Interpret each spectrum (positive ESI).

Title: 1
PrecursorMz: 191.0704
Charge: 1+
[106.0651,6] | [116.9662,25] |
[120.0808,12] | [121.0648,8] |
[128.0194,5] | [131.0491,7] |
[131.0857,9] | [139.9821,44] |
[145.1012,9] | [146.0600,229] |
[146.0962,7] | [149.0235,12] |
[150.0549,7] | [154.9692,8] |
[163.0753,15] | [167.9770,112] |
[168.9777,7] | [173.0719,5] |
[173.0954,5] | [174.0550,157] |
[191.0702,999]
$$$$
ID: Composition C11H11O3+; not identified further. This scan alone may not settle the call. Eluted at 2.4 min.

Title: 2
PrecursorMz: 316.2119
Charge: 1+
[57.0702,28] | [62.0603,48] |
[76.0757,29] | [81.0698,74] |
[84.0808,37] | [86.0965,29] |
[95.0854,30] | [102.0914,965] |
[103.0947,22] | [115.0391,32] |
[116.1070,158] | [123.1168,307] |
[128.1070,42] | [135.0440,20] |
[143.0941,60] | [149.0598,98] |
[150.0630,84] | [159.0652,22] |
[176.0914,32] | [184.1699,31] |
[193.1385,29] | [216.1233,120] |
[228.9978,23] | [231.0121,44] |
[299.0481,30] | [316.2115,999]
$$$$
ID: [M+H]+ of C16H29NO5; a weak lead is COC(=O)CCC(=O)OCCN1C(C)(C)CC(O)CC1(C)C or something close to it. Eluted at 2.5 min.
Peak assignments: 62.0603 C2H8NO+; 81.0698 C6H9+; 102.0914 C5H12NO+; 116.1070 C6H14NO+; 123.1168 C9H15+ (C7H15NO5 lost); 128.1070 C7H14NO+ (C9H16O4 lost); 149.0598 C9H9O2+ (C7H21NO3 lost); 216.1233 C10H18NO4+ (C6H12O lost); 316.2115 precursor
Possible structures for C16H29NO5 [M+H]+ (probability): 20% COC(=O)CCC(=O)OCCN1C(C)(C)CC(O)CC1(C)C; 6% C=C(CC(=O)OC)OOCCN1C(C)(C)CC(O)CC1(C)C; 5% COC(=O)CCC(=O)OCCN1C(C)(C)CCC(O)C1(C)C; 3% COC(=O)CCC(=O)OC1CC(C)(C)N(CCO)C(C)(C)C1 (in silico); 66% other

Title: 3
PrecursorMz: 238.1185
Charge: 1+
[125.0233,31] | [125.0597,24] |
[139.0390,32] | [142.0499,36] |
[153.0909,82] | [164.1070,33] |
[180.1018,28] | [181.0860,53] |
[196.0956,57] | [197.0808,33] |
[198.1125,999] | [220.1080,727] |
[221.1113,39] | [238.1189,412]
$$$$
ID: Ion formula probably C11H16N3O3+. This scan alone may not settle the call. Eluted at 2.5 min.
Peak assignments: 153.0909 C9H13O2+ (C2H3N3O lost); 181.0860 C10H13O3+ (CH3N3 lost); 198.1125 C10H16NO3+ (CN2 lost); 220.1080 C11H14N3O2+ (H2O lost); 238.1189 precursor

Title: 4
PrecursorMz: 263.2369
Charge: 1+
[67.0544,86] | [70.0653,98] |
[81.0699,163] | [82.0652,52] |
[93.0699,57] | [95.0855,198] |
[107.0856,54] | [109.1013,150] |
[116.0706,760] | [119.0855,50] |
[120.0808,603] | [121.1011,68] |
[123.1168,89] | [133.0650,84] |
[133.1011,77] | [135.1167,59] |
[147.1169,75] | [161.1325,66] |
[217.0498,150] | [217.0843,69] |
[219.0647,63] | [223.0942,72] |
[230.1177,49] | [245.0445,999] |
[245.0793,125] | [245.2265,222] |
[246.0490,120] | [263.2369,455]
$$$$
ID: Precursor loses H2O to 245.2265. By mass alone: 161.1325 C12H17+, 147.1169 C11H15+, 135.1167 C10H15+, 133.1011 C10H13+, 123.1168 C9H15+, 121.1011 C9H13+, 119.0855 C9H11+, 109.1013 C8H13+, 107.0856 C8H11+, 95.0855 C7H11+, 93.0699 C7H9+, 81.0699 C6H9+, 67.0544 C5H7+. Eluted at 2.5 min.

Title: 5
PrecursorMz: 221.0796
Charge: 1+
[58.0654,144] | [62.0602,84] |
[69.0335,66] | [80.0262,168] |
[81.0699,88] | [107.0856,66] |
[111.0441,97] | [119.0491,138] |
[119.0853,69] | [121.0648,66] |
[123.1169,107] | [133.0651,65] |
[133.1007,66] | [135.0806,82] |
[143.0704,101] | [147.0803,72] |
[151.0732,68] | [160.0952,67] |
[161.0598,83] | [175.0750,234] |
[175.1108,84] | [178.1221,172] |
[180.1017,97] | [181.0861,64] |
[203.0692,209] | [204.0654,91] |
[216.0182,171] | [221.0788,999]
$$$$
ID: Precursor loses H2O to 203.0692, CH2O2 to 175.0750, C2H2O3 to 147.0803. By mass alone: 143.0704 C7H11O3+, 135.0806 C9H11O+, 133.1007 C10H13+, 121.0648 C8H9O+, 119.0853 C9H11+, 111.0441 C6H7O2+, 107.0856 C8H11+, 81.0699 C6H9+, 69.0335 C4H5O+, 62.0602 C2H8NO+, 58.0654 C3H8N+. Eluted at 2.5 min.

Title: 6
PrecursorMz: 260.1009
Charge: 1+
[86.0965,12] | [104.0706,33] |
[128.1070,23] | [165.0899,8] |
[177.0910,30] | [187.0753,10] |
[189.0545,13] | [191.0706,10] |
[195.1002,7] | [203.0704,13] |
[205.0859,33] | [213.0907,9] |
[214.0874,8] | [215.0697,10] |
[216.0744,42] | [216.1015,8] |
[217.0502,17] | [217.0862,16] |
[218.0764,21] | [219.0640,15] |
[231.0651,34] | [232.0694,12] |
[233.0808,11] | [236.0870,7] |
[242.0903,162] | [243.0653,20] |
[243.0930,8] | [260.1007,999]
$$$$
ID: Precursor loses H2O to 242.0903. By mass alone: 128.1070 C7H14NO+, 104.0706 C4H10NO2+, 86.0965 C5H12N+. Tentative formulas, best first: C6H19N3O6P+, score 0.13; C11H15N3NaO3+, score 0.10. Eluted at 2.5 min.

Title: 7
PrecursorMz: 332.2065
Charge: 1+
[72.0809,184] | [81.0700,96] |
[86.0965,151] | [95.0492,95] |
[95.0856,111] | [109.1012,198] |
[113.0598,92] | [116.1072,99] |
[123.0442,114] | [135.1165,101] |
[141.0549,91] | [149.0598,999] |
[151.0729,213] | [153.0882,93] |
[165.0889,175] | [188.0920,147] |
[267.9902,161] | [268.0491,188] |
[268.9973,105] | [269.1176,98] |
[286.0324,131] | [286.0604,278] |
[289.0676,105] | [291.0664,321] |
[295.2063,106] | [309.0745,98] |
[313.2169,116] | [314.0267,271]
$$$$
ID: Ion formula probably C16H30NO6+. This scan alone may not settle the call. Eluted at 2.5 min.

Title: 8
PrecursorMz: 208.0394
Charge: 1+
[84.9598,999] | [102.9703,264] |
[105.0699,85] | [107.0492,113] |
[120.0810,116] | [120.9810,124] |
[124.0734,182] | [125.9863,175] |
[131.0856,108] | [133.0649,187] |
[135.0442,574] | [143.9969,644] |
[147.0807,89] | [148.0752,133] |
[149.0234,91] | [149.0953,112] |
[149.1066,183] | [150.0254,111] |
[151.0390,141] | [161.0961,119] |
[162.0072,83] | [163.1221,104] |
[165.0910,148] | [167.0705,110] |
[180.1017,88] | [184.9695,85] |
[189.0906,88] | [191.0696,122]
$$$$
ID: Likely calcium adduct ion: CaC7H10N3O2+. Eluted at 2.5 min.

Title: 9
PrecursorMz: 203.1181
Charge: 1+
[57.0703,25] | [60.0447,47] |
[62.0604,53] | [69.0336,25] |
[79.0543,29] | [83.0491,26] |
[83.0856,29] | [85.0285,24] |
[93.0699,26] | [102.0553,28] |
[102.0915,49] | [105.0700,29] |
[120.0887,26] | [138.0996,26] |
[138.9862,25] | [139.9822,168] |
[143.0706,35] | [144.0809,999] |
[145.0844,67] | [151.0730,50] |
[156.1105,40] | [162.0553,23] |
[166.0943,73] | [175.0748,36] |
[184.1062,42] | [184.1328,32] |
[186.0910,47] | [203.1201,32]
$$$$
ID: Likely N-Acetyltryptamine, CC(=O)NCCc1c[nH]c2ccccc12 (C12H14N2O, [M+H]+). Class: Indoles and derivatives. This scan alone may not settle the call. Eluted at 2.5 min.
Peak assignments: 60.0447 C2H6NO+ (C10H9N lost); 62.0604 C2H8NO+ (C10H7N lost); 144.0809 C10H10N+ from *CCc1c[nH]c2ccccc12; 186.0910 C12H12NO+ (NH3 lost); 203.1201 precursor
Possible structures for C12H14N2O [M+H]+ (probability): 86% N-Acetyltryptamine, CC(=O)NCCc1c[nH]c2ccccc12; 14% other

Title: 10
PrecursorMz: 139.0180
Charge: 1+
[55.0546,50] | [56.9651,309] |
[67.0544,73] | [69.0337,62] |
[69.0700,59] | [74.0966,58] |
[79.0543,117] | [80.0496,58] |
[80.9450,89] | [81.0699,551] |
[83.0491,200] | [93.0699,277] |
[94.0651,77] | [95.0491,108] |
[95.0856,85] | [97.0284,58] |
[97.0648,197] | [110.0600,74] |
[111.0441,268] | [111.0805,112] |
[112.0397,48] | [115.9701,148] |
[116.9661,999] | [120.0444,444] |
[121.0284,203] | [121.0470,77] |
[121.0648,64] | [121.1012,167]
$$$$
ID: Unknown. Eluted at 2.5 min.

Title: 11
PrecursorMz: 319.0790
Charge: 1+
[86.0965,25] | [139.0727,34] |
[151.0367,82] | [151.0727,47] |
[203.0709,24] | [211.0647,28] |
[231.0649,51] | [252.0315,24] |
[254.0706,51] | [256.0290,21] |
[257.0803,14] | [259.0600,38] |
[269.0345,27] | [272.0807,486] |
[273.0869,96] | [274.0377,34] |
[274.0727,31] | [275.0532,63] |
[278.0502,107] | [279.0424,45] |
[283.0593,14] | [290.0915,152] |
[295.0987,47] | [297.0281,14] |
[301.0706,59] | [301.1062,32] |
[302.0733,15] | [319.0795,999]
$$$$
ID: Ion C14H16NaO7+, likely [M+Na]+ of C14H16O7; structure open. Eluted at 2.5 min.

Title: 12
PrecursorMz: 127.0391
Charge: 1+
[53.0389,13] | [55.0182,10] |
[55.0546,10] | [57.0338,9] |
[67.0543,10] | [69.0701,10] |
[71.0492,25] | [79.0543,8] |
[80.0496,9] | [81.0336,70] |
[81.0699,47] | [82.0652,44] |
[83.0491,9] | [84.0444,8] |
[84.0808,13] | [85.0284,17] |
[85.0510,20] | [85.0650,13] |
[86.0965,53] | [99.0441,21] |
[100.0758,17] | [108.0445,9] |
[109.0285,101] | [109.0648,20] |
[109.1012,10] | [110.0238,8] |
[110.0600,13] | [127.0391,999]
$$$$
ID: Precursor loses H2O to 109.0285, CO to 99.0441, C2H2O to 85.0284, CH2O2 to 81.0336. By mass alone: 109.0285 C6H5O2+, 99.0441 C5H7O2+, 85.0284 C4H5O2+, 83.0491 C5H7O+, 81.0336 C5H5O+, 79.0543 C6H7+, 71.0492 C4H7O+, 67.0543 C5H7+, 57.0338 C3H5O+, 55.0546 C4H7+, 55.0182 C3H3O+, 53.0389 C4H5+. Eluted at 2.6 min.

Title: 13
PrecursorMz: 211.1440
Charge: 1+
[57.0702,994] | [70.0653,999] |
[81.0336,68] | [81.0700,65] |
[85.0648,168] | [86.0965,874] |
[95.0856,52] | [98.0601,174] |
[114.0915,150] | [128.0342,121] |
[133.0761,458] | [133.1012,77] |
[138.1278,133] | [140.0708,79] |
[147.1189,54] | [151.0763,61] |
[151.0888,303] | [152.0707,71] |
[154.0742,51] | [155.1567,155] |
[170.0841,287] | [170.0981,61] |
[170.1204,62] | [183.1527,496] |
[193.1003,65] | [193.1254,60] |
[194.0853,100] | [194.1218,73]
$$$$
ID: By mass alone: 152.0707 C8H10NO2+, 140.0708 C7H10NO2+, 138.1278 C9H16N+, 133.1012 C10H13+, 114.0915 C6H12NO+, 98.0601 C5H8NO+, 95.0856 C7H11+, 86.0965 C5H12N+, 85.0648 C5H9O+, 81.0700 C6H9+, 81.0336 C5H5O+, 70.0653 C4H8N+, 57.0702 C4H9+. Often a marker: 86.0965 (leucine or isoleucine immonium), 70.0653 (proline immonium); isomers are possible. Tentative formulas, best first: C11H19N2O2+, score 0.26. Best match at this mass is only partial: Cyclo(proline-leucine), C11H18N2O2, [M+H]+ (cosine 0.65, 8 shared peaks). Eluted at 2.6 min.

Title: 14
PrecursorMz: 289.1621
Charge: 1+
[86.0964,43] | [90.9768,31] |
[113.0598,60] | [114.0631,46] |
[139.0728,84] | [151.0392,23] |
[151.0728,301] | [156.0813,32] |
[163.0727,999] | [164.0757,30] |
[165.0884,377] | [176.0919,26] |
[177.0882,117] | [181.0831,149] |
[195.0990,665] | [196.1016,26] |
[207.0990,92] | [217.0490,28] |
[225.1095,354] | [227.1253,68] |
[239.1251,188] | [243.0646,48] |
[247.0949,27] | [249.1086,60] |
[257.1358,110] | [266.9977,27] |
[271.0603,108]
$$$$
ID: Ion formula probably C10H21N6O4+. Class: Organooxygen compounds. Eluted at 2.6 min.
Peak assignments: 86.0964 C5H12N+; 113.0598 C6H9O2+ (C4H12N6O2 lost); 177.0882 C7H9N6+ (C3H12O4 lost); 195.0990 C7H11N6O+ (C3H10O3 lost); 207.0990 C8H11N6O+ (C2H10O3 lost); 225.1095 C8H13N6O2+ (C2H8O2 lost); 227.1253 C8H15N6O2+ (C2H6O2 lost); 239.1251 C9H15N6O2+ (CH6O2 lost); 257.1358 C9H17N6O3+ (CH4O lost)

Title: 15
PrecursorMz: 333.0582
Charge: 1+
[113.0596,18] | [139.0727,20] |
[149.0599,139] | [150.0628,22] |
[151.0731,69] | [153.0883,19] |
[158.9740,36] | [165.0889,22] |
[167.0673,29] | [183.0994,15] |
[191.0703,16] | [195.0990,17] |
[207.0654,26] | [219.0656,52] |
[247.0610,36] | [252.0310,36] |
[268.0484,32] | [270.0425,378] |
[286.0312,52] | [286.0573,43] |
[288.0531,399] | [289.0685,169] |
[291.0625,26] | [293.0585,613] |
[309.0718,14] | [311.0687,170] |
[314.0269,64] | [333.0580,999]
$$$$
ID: Ion formula probably C14H14NaO8+. This ion alone may not settle the call. Some main peaks are unassigned, so the spectrum may be mixed. Eluted at 2.6 min.

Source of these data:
Source: Alternaria
Mass spectrometer: Q Exactive
Study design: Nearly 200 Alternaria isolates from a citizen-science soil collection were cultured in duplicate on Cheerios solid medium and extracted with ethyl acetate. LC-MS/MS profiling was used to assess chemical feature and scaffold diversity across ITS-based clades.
Time: 3 weeks
Extract: ethyl acetate
Method: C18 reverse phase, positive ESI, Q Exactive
Material: fungal culture extract
Data set: Chemical and Genetic Fungal Diversity
